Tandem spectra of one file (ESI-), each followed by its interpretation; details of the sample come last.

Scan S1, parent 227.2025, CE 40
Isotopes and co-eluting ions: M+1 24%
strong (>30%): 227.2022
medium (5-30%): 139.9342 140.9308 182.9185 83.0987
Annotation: Ion formula C14H27O2-; adduct and structure open. Retention 13.1 min.

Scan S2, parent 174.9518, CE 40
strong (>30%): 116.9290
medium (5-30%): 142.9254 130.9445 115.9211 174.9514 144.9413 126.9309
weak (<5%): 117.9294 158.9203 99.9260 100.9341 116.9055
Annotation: Likely inorganic or metal-containing ion. Retention 13.1 min.

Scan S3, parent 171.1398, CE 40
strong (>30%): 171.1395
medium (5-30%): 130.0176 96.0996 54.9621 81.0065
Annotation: Ion formula probably C10H19O2-. The spectrum may be mixed. Retention 13.1 min.

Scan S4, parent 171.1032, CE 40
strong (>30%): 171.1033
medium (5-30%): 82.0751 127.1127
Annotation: Ion formula C9H15O3-; adduct and structure open. This scan alone may not settle the call. The spectrum may be mixed. Retention 13.1 min.

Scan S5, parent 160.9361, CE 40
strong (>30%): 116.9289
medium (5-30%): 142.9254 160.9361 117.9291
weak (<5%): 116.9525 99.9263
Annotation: Likely inorganic or metal-containing ion. Retention 13.1 min.

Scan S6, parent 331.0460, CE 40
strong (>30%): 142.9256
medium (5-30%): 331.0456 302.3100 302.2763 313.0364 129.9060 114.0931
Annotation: Mass differences fit H2O to 313.0364. Tentative formulas, best first: C16H16BrN2O- (score 0.65, explains 58%). If right, neutral C16H17BrN2O, [M-H]-. If C16H16BrN2O-: assigned ions: 313.0364 C16H14BrN2-, 142.9256 C3BrN2-, 114.0931 C6H12NO-. Retention 13.1 min.

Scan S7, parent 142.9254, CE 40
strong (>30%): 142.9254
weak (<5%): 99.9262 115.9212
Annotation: Ion formula probably C3BrN2-. Retention 13.1 min.

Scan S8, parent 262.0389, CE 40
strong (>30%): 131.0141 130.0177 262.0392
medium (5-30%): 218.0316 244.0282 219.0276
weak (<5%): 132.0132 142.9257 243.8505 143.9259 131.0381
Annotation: Likely metal adduct ion. Retention 13.1 min.

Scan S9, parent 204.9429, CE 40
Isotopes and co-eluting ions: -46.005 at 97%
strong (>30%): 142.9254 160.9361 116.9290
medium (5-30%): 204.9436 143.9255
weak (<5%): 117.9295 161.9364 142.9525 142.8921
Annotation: Likely inorganic or metal-containing ion. Retention 13.1 min.

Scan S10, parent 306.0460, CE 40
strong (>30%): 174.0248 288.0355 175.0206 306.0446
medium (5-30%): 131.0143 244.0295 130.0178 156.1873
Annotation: Mass differences fit H2O to 288.0355. Tentative formulas, best first: C14H10ClFN3O2- (score 0.45, explains 94%). Retention 13.1 min.

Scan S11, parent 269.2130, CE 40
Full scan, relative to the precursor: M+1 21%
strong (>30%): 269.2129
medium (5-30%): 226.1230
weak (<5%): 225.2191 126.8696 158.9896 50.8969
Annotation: Ion formula probably C16H29O3-. This scan alone may not settle the call. Retention 13.1 min.

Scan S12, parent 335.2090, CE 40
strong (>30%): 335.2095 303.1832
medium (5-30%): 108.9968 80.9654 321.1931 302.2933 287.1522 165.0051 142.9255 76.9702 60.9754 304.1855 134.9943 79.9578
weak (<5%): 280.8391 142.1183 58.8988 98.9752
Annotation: Mass differences fit CH4O to 303.1832. Tentative formulas, best first: C16H31O7- (score 0.50, explains 33%). The spectrum may be mixed. Retention 13.1 min.

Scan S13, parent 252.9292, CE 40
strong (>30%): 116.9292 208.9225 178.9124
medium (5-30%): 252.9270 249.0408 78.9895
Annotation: Likely inorganic or metal-containing ion. The spectrum may be mixed. Retention 13.1 min.

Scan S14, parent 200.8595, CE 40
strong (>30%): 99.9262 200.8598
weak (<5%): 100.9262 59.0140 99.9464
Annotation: Likely inorganic or metal-containing ion. This scan alone may not settle the call. Retention 13.1 min.

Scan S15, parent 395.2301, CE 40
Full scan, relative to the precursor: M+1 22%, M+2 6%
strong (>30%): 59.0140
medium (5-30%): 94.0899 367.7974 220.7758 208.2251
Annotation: Tentative formulas, best first: C18H35O9- (score 0.40, explains 47%). Retention 13.2 min.

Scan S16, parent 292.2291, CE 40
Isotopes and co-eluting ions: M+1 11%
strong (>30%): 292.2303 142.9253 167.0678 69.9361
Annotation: Ion formula C18H30NO2-; adduct and structure open. This scan alone may not settle the call. Some main peaks are unassigned, so the spectrum may be mixed. Retention 13.2 min.

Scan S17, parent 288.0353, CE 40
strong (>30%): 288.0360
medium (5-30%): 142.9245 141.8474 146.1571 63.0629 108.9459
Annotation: Likely inorganic or metal-containing ion. Retention 13.2 min.

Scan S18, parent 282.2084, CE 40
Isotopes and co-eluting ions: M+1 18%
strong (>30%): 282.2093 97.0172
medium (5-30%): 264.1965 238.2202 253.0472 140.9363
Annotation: Ion formula C16H28NO3-; adduct and structure open. Retention 13.2 min.

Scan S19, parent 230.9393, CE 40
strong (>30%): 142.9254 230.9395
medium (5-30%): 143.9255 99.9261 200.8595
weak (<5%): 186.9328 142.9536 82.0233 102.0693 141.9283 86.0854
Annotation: Likely inorganic or metal-containing ion. Retention 13.2 min.

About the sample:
Organism or sample type: Mus musculus
Mass spectrometer: Thermo Q Exactive HF hybrid Orbitrap
Study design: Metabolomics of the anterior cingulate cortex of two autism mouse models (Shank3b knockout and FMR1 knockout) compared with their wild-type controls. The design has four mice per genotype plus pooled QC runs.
Genotype: Shank3b knockout
Material: anterior cingulate cortex
Sample metadata: chromatography: Reversed phase; Thermo Hypersil GOLD aQ (100 x 2.1mm,1.9um); treatment: KO; sample source: Anterior Cingulate Cortex
Project: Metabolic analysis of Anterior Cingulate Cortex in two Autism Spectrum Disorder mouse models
